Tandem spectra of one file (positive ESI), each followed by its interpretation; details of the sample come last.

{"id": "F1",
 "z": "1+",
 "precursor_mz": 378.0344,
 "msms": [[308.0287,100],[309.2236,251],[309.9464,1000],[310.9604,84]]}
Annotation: Likely inorganic or metal-containing ion. A better scan would help confirm this. Estimated probability 0.78. Retention time: 2.7 min. Energy setting: 35.

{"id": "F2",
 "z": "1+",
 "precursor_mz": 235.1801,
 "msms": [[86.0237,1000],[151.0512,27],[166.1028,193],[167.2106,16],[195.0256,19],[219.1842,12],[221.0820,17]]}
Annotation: Best ion formula, uncertain: C14H23N2O+. A better scan would help confirm this. Some main peaks are unassigned, so the spectrum may be mixed. Retention time: 2.8 min. Energy setting: 35.

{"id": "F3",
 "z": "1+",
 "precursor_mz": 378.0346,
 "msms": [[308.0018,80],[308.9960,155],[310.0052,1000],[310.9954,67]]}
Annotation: Likely inorganic or metal-containing ion. A better scan would help confirm this. Estimated probability 0.78. Retention time: 2.9 min. Energy setting: 35.

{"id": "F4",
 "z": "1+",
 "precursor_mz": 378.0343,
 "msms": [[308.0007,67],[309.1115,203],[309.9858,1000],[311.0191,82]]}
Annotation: Likely inorganic or metal-containing ion. A better scan would help confirm this. Estimated probability 0.78. Retention time: 2.8 min. Energy setting: 35.

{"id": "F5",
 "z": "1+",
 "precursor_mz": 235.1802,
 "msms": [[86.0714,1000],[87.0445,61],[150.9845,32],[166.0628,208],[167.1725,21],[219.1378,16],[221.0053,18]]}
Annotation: Best ion formula, uncertain: C14H23N2O+. A better scan would help confirm this. Estimated probability 0.69. Retention time: 2.9 min. Energy setting: 35.

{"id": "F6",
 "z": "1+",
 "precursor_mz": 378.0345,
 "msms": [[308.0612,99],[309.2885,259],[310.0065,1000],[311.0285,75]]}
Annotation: Likely inorganic or metal-containing ion. A better scan would help confirm this. Estimated probability 0.78. Retention time: 2.9 min. Energy setting: 35.

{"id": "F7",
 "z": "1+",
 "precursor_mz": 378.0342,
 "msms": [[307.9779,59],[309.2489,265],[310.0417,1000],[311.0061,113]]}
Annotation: Likely inorganic or metal-containing ion. A better scan would help confirm this. Estimated probability 0.78. Retention time: 2.7 min. Energy setting: 35.

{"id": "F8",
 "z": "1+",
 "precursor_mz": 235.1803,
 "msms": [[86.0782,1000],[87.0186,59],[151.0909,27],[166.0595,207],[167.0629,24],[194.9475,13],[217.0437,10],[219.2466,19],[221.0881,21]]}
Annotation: Best ion formula, uncertain: C14H23N2O+. Some main peaks are unassigned, so the spectrum may be mixed. Retention time: 2.8 min. Energy setting: 35.

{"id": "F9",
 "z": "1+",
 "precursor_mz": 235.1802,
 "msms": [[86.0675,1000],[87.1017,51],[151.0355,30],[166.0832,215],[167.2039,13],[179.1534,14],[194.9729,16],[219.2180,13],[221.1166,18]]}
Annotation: Best ion formula, uncertain: C14H23N2O+. Some main peaks are unassigned, so the spectrum may be mixed. Retention time: 2.9 min. Energy setting: 35.

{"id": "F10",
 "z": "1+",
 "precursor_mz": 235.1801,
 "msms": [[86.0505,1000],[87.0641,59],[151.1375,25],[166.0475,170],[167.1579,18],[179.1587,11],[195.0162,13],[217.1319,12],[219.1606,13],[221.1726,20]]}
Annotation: Best ion formula, uncertain: C14H23N2O+. Some main peaks are unassigned, so the spectrum may be mixed. Retention time: 2.7 min. Energy setting: 35.

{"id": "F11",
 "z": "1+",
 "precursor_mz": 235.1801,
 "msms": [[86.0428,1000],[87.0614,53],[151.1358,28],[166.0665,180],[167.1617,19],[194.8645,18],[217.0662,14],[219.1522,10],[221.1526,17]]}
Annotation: Best ion formula, uncertain: C14H23N2O+. Some main peaks are unassigned, so the spectrum may be mixed. Retention time: 2.8 min. Energy setting: 35.

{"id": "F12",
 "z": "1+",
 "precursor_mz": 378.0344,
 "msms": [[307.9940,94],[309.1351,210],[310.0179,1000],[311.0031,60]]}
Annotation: Likely inorganic or metal-containing ion. A better scan would help confirm this. Estimated probability 0.78. Retention time: 2.7 min. Energy setting: 35.

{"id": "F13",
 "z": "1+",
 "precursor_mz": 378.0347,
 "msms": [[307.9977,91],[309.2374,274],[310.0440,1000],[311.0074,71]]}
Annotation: Likely inorganic or metal-containing ion. A better scan would help confirm this. Estimated probability 0.78. Retention time: 2.8 min. Energy setting: 35.

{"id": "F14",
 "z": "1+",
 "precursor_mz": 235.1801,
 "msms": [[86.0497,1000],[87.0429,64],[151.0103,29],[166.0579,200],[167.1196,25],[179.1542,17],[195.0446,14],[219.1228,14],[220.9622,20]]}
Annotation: Best ion formula, uncertain: C14H23N2O+. A better scan would help confirm this. Some main peaks are unassigned, so the spectrum may be mixed. Retention time: 2.7 min. Energy setting: 35.

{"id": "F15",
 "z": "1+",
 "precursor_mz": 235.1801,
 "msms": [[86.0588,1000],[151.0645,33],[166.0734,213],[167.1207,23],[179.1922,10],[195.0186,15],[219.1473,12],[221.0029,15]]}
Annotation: Best ion formula, uncertain: C14H23N2O+. A better scan would help confirm this. Estimated probability 0.69. Retention time: 2.7 min. Energy setting: 35.
Assigned peaks: 86.0588 C4H8NO+ (C10H15N lost)

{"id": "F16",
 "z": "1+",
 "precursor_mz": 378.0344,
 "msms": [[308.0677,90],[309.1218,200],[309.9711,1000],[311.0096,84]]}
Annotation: Likely inorganic or metal-containing ion. A better scan would help confirm this. Estimated probability 0.78. Retention time: 2.8 min. Energy setting: 35.

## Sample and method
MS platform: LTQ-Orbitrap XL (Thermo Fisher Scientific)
Sample: blank or medium control
Data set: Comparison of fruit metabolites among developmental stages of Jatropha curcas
